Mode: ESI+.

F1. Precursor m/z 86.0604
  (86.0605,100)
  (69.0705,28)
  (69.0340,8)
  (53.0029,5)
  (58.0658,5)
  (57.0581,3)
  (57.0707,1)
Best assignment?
Low-mass fragments fit 69.0340 C4H5O+. The spectrum may be mixed. RT 3.0 min. Collision energy 30.

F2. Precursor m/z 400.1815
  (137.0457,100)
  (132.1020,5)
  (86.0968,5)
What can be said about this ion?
Low-mass fragments fit 137.0457 C5H5N4O+. Tentative formulas, best first: C16H26N5O7+, score 0.18. RT 3.1 min. Collision energy 30.

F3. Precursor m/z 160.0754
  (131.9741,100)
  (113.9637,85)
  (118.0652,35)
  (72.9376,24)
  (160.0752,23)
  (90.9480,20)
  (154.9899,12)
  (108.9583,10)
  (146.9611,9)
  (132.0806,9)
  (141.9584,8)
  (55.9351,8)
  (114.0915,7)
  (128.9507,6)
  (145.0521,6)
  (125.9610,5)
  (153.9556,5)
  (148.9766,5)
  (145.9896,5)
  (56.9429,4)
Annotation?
Best ion formula, uncertain: C10H10NO+. This spectrum alone may not be enough to confirm it. Some main peaks are unassigned, so the spectrum may be mixed. The spectrum may be mixed. RT 3.1 min. Collision energy 30.

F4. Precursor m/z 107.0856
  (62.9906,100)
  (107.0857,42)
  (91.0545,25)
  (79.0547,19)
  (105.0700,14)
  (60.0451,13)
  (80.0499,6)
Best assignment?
The ion is C8H11+. The spectrum may be mixed. RT 3.1 min. Collision energy 30.

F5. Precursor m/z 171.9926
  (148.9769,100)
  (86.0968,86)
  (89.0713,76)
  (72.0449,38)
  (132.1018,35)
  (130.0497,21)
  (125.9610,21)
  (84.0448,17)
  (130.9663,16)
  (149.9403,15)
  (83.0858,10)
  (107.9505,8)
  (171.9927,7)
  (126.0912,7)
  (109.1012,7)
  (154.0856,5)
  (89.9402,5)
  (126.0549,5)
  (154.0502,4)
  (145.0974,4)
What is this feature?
No annotation. RT 3.0 min. Collision energy 30.

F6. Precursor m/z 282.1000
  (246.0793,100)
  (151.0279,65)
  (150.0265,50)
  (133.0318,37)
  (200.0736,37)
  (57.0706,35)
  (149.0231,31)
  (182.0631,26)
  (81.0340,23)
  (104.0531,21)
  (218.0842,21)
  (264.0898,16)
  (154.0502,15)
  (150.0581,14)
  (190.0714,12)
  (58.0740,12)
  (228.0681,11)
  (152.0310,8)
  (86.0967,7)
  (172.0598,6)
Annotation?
Neutral losses: H2O to 264.0898, 2 H2O to 246.0793, CH2O2 + H2O to 218.0842, C5H8O4 to 150.0581. Low-mass fragments fit 86.0967 C5H12N+, 81.0340 C5H5O+. RT 3.0 min. Collision energy 30.

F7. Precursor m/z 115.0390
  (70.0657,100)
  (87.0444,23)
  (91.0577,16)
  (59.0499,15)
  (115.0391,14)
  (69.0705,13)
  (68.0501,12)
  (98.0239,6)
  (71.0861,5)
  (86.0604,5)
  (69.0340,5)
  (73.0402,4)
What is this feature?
Neutral losses: CO to 87.0444. Low-mass fragments fit 87.0444 C4H7O2+. RT 3.0 min. Collision energy 30.

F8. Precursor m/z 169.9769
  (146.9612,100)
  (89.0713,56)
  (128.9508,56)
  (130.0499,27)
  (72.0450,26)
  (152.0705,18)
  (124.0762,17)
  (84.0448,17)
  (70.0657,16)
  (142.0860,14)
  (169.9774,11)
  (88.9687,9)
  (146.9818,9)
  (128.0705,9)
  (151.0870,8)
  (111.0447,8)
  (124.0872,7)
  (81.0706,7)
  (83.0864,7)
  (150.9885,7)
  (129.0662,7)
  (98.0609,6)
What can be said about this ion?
Reads as iron adduct ion (FeC4H6N2O2+). RT 3.0 min. Collision energy 30.

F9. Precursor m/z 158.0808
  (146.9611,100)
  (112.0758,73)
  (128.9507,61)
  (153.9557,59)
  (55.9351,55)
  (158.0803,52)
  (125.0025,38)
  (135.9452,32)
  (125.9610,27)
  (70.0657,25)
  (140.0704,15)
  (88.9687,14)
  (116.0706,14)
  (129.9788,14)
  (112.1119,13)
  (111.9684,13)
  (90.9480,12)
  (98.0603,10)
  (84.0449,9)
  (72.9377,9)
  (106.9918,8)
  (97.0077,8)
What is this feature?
The ion is C7H12NO3+. A better scan would help confirm this. Some main peaks are unassigned, so the spectrum may be mixed. The spectrum may be mixed. RT 3.0 min. Collision energy 30.

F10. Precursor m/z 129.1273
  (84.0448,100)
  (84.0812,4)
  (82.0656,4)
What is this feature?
Best ion formula, uncertain: C8H17O+. Another ion of the same compound would help confirm this. Some main peaks are unassigned, so the spectrum may be mixed. The spectrum may be mixed. RT 3.0 min. Collision energy 30.

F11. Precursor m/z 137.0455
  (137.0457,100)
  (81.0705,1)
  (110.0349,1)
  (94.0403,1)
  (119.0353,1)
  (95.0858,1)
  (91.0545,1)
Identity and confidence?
[M+H]+ of C5H4N4O, probably Hypoxanthine, Oc1ncnc2nc[nH]c12. RT 3.1 min. Collision energy 30.
Candidates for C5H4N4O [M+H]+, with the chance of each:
  Hypoxanthine, Oc1ncnc2nc[nH]c12, p=76%
  not listed, p=24%
Annotated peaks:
  m/z 94.0403 C4H4N3+ (HNCO lost)
  m/z 110.0349 C4H4N3O+ (HCN lost)
  m/z 119.0353 C5H3N4+ (H2O lost)
  m/z 137.0457 precursor

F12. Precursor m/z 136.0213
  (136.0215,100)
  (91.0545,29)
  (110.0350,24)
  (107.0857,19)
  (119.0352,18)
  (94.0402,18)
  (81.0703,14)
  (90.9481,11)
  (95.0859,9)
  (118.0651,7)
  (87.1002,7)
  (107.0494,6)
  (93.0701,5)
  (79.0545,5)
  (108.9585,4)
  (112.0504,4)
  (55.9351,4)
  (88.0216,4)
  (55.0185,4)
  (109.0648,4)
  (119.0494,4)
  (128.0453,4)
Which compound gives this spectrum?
Best ion formula, uncertain: C7H6NS+. This spectrum alone may not be enough to confirm it. The spectrum may be mixed. RT 3.0 min. Collision energy 30.

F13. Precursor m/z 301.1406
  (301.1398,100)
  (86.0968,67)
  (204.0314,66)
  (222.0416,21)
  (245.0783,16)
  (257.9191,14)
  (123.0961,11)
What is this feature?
Neutral losses: C4H8 to 245.0783. Low-mass fragments fit 86.0968 C5H12N+. RT 3.1 min. Collision energy 30.

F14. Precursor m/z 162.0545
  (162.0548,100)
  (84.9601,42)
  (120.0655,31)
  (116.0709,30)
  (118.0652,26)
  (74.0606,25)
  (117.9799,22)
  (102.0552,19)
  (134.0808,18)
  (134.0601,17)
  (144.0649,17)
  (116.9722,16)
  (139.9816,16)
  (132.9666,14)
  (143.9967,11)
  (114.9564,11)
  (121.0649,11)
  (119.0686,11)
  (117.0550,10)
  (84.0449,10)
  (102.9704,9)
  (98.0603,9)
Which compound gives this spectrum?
C9H8NO2+; most likely C9H7NO2 as [M+H]+. No structure assigned. The spectrum may be mixed. RT 3.1 min. Collision energy 30.

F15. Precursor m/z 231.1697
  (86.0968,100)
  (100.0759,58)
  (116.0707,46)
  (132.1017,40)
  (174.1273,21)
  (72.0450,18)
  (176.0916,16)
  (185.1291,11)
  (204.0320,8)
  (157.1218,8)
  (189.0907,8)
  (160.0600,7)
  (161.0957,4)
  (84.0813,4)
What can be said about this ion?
C11H23N2O3+; most likely C11H22N2O3 as [M+H]+. No structure assigned. Class: Carboxylic acids and derivatives. RT 3.1 min. Collision energy 30.
Candidates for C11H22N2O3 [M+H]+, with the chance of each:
  2-(5-aminopentanoylamino)-4-methylpentanoic acid, CC(C)CC(NC(=O)CCCCN)C(=O)O, p=31%
  not listed, p=69%
Annotated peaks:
  m/z 72.0450 C3H6NO+
  m/z 84.0813 C5H10N+
  m/z 86.0968 C5H12N+
  m/z 100.0759 C5H10NO+
  m/z 116.0707 C5H10NO2+
  m/z 132.1017 C6H14NO2+ (C5H9NO lost)
  m/z 157.1218 C9H17O2+ (C2H6N2O lost)
  m/z 185.1291 C9H17N2O2+ (C2H6O lost)

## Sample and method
Organism or sample type: Mus musculus
MS platform: Thermo Q Exactive Orbitrap
Study design: Mice underwent unilateral renal ischemia-reperfusion (UIR) or sham surgery, then received FG4592 or vehicle daily for 18 days. Kidney metabolomes at day 21 were compared to study the AKI to CKD transition and the effect of FG4592.
Sample: time: day 21 after surgery; method: positive mode; material: kidney; strain: C57BL/6; treatment: sham surgery
Study: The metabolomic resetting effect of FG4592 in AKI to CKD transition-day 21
